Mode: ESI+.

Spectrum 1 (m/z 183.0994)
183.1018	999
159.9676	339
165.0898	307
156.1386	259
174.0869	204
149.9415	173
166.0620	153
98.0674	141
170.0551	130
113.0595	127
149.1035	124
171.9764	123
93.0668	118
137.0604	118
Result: Precursor loses H2O to 165.0898. Elutes at 1.9 min.

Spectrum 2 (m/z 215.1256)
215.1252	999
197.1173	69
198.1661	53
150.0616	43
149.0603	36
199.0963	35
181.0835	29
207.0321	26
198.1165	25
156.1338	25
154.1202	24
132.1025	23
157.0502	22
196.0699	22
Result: No annotation. Elutes at 2.6 min.

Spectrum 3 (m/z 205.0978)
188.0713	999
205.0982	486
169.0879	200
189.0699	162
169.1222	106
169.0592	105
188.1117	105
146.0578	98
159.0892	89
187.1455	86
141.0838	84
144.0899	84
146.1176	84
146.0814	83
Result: C11H13N2O2+; most likely C11H12N2O2 as [M+H]+. No structure assigned. (p = 0.87). Elutes at 1.4 min.
Peaks: m/z 188.0713 C11H10NO2+; m/z 205.0982 C11H13N2O2+ precursor

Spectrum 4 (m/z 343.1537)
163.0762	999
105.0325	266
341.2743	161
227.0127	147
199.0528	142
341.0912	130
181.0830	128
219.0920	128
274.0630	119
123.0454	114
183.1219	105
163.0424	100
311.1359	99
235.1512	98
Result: C20H23O5+; most likely C20H22O5 as [M+H]+. No structure assigned. (p = 0.80). Elutes at 1.1 min.
Ranked candidates for C20H22O5 [M+H]+: Di(propylene glycol) dibenzoate, CC(COCC(C)OC(=O)c1ccccc1)OC(=O)c1ccccc1 0.43; 2-(2-benzoyloxypropoxy)propyl benzoate, CC(COC(=O)c1ccccc1)OCC(C)OC(=O)c1ccccc1 0.08; none of these 0.49
Peaks: m/z 105.0325 C7H5O+; m/z 163.0762 C10H11O2+

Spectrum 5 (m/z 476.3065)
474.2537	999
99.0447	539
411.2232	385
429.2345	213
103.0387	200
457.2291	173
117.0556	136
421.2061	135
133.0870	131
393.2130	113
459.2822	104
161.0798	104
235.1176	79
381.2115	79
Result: Ion formula probably C20H46NO11+. A better scan would help confirm this. Much of the strong signal is not assigned to this ion. Elutes at 2.8 min.

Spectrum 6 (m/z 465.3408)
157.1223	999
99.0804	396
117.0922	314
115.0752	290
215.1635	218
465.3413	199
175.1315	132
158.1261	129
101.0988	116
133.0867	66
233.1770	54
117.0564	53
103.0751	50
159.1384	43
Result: C24H49O8+; most likely C24H48O8 as [M+H]+. No structure assigned. (p = 0.88). Elutes at 5.7 min.
Ranked candidates for C24H48O8 [M+H]+: C=CCOCC(C)OCC(C)OCC(C)OCC(C)OCC(C)OCC(C)OCC(C)O (in silico) 0.16; CCC(C)(C)C(=O)OCC(C)OCC(C)OCC(C)OCC(C)OCC(C)OCC(C)O 0.03; none of these 0.81
Peaks: m/z 99.0804 C6H11O+; m/z 103.0751 C5H11O2+; m/z 115.0752 C6H11O2+; m/z 133.0867 C6H13O3+; m/z 157.1223 C9H17O2+; m/z 159.1384 C9H19O2+; m/z 175.1315 C9H19O3+; m/z 215.1635 C12H23O3+; m/z 465.3413 C24H49O8+ precursor

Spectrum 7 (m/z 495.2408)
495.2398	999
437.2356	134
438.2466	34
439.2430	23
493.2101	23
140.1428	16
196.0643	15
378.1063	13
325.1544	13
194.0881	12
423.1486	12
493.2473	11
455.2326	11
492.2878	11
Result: Ion formula probably C20H40NaO12+. Another ion of the same compound would help confirm this. (p = 0.80). Elutes at 2.8 min.
Peaks: m/z 423.1486 C15H28NaO12+; m/z 495.2398 C20H40NaO12+ precursor

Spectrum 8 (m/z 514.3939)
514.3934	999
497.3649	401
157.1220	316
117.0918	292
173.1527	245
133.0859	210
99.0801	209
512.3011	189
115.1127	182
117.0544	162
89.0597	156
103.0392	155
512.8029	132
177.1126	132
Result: Precursor loses NH3 to 497.3649. Fragments with one fitting formula: 117.0918 C6H13O2+, 117.0544 C5H9O3+, 115.1127 C7H15O+, 103.0392 C4H7O3+, 89.0597 C4H9O2+. Elutes at 5.4 min.

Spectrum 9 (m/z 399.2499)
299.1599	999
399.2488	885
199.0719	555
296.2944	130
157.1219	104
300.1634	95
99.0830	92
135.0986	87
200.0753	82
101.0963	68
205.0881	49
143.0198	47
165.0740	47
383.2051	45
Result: Tentatively Tri(butoxyethyl)phosphate, CCCCOCCOP(=O)(OCCOCCCC)OCCOCCCC or a related isomer (C18H39O7P, [M+H]+). Class: Organic phosphoric acids and derivatives. (p = 0.52). Elutes at 6.4 min.
Ranked candidates for C18H39O7P [M+H]+: Tri(butoxyethyl)phosphate, CCCCOCCOP(=O)(OCCOCCCC)OCCOCCCC 0.53; tris[1-(2-methylpropoxy)ethyl] phosphate, CC(C)COC(C)OP(=O)(OC(C)OCC(C)C)OC(C)OCC(C)C 0.08; none of these 0.39
Peaks: m/z 101.0963 C6H13O+; m/z 157.1219 C9H17O2+; m/z 199.0719 C6H16O5P+; m/z 299.1599 C12H28O6P+; m/z 399.2488 C18H40O7P+ precursor

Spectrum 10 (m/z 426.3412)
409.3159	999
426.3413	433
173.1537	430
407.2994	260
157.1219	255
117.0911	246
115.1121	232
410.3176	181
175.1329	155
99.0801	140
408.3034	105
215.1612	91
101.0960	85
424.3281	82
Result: Ion formula probably C21H48NO7+. This spectrum alone may not be enough to confirm it. (p = 0.65). Elutes at 5.4 min.
Ranked candidates for C21H44O7 [M+NH4]+: CCCCCCCCCOCCOCCOCCOCCOCCOCCO 0.26; none of these 0.74
Peaks: m/z 99.0801 C6H11O+; m/z 101.0960 C6H13O+; m/z 115.1121 C7H15O+; m/z 117.0911 C6H13O2+; m/z 157.1219 C9H17O2+; m/z 173.1537 C10H21O2+; m/z 175.1329 C9H19O3+; m/z 409.3159 C21H45O7+; m/z 426.3413 C21H48NO7+ precursor

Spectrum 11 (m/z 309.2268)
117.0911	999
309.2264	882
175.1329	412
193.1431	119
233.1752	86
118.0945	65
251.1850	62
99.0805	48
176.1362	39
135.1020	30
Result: Tentatively PPG (5), CC(O)COC(C)COC(C)COC(C)COC(C)CO or a related isomer (C15H32O6, [M+H]+). Class: Organooxygen compounds. (p = 0.50). Elutes at 3.4 min.
Ranked candidates for C15H32O6 [M+H]+: PPG (5), CC(O)COC(C)COC(C)COC(C)COC(C)CO 0.20; OCCCOCCCOCCCOCCCOCCCO 0.10; CC(O)COCC(C)OC(C)COCC(C)OC(C)CO 0.08; CC(O)COC(C)COCC(C)OCC(C)OCC(C)O 0.05; CC(O)COCC(C)OCC(C)OCC(C)OCC(C)O (in silico) 0.03; none of these 0.54
Peaks: m/z 99.0805 C6H11O+; m/z 117.0911 C6H13O2+; m/z 175.1329 C9H19O3+; m/z 193.1431 C9H21O4+; m/z 233.1752 C12H25O4+; m/z 251.1850 C12H27O5+; m/z 309.2264 C15H33O6+ precursor

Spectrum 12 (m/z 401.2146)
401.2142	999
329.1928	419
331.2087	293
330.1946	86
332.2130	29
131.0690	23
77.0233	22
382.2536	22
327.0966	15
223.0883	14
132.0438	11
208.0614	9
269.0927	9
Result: Ion formula probably C18H34NaO8+. (p = 0.57). Elutes at 4.0 min.
Peaks: m/z 77.0233 C2H5O3+; m/z 131.0690 C6H11O3+; m/z 329.1928 C15H30NaO6+; m/z 401.2142 C18H34NaO8+ precursor

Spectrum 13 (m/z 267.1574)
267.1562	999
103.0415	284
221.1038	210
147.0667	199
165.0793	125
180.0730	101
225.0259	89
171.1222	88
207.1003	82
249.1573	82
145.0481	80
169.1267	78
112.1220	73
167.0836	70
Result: No confident match or formula. Elutes at 1.2 min.

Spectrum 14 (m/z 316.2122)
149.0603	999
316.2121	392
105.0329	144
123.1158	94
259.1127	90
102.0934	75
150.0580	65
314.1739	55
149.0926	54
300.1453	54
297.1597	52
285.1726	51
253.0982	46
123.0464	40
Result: Ion formula probably C16H30NO5+. (p = 0.55). Elutes at 2.3 min.
Peaks: m/z 105.0329 C7H5O+; m/z 123.1158 C9H15+; m/z 149.0603 C9H9O2+; m/z 316.2121 C16H30NO5+ precursor

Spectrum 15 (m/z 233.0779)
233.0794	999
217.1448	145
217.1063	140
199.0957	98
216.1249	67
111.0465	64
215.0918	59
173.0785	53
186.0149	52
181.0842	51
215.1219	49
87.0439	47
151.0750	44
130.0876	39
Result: Ion formula probably C11H14NaO4+. This spectrum alone may not be enough to confirm it. Elutes at 1.0 min.

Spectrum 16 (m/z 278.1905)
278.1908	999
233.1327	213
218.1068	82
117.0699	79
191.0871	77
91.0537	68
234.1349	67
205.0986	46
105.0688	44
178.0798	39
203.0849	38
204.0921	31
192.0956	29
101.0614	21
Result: Precursor loses C2H7N to 233.1327. Fragments with one fitting formula: 117.0699 C9H9+, 91.0537 C7H7+. Elutes at 4.2 min.

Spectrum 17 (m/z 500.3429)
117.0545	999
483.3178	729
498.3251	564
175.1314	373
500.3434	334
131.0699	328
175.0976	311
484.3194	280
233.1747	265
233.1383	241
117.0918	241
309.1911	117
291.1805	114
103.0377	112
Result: Ion formula probably C23H50NO10+. Another ion of the same compound would help confirm this. (p = 0.89). Elutes at 4.4 min.
Peaks: m/z 103.0377 C4H7O3+; m/z 117.0545 C5H9O3+; m/z 117.0918 C6H13O2+; m/z 131.0699 C6H11O3+; m/z 175.0976 C8H15O4+; m/z 175.1314 C9H19O3+; m/z 233.1383 C11H21O5+; m/z 233.1747 C12H25O4+; m/z 309.1911 C14H29O7+; m/z 483.3178 C23H47O10+; m/z 500.3434 C23H50NO10+ precursor

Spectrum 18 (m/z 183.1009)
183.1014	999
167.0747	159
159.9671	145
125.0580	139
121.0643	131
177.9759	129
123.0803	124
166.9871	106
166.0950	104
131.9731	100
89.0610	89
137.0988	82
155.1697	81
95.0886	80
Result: Ion formula probably C10H15O3+. Elutes at 1.2 min.

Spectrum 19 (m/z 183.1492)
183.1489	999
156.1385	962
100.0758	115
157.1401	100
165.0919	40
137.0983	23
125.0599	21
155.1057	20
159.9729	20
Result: Ion formula probably C10H19N2O+. This spectrum alone may not be enough to confirm it. (p = 0.56). Elutes at 3.3 min.
Peaks: m/z 100.0758 C5H10NO+; m/z 156.1385 C9H18NO+; m/z 183.1489 C10H19N2O+ precursor

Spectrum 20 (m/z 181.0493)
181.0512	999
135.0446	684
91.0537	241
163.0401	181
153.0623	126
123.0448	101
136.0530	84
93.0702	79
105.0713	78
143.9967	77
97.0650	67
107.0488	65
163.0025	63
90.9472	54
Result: Precursor loses CH2O2 to 135.0446. Tentative formulas, best first: C9H9O4+, score 0.95. If C9H9O4+: fragment formulas: 163.0401 C9H7O3+, 135.0446 C8H7O2+, 123.0448 C7H7O2+, 107.0488 C7H7O+, 97.0650 C6H9O+, 93.0702 C7H9+, 91.0537 C7H7+. Elutes at 2.4 min.

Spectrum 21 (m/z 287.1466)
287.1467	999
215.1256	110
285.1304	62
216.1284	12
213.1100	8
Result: Ion formula probably C12H24NaO6+. (p = 0.85). Elutes at 2.9 min.
Peaks: m/z 213.1100 C9H18NaO4+; m/z 215.1256 C9H20NaO4+; m/z 287.1467 C12H24NaO6+ precursor

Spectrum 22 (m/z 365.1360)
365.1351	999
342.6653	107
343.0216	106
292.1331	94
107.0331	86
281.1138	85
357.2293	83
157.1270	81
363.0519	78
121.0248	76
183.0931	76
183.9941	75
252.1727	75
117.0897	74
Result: Ion formula probably C20H22NaO5+. Another ion of the same compound would help confirm this. Elutes at 1.2 min.

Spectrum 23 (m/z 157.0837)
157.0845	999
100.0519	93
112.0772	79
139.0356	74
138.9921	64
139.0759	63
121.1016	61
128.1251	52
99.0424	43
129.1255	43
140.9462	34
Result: Ion formula C6H14NaO3+; adduct and structure open. Another ion of the same compound would help confirm this. Elutes at 1.1 min.

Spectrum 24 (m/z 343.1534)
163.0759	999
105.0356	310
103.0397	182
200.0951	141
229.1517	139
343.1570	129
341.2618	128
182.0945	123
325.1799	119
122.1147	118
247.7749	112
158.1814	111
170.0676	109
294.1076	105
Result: C20H23O5+; most likely C20H22O5 as [M+H]+. No structure assigned. Elutes at 2.0 min.

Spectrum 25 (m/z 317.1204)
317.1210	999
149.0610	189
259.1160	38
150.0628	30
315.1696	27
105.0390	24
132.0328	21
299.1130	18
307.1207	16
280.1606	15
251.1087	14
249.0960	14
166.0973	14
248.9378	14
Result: Ion formula probably C12H22NaO8+. Another ion of the same compound would help confirm this. Elutes at 2.3 min.

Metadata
Mass spectrometer: maXis
Run type: blank
Title: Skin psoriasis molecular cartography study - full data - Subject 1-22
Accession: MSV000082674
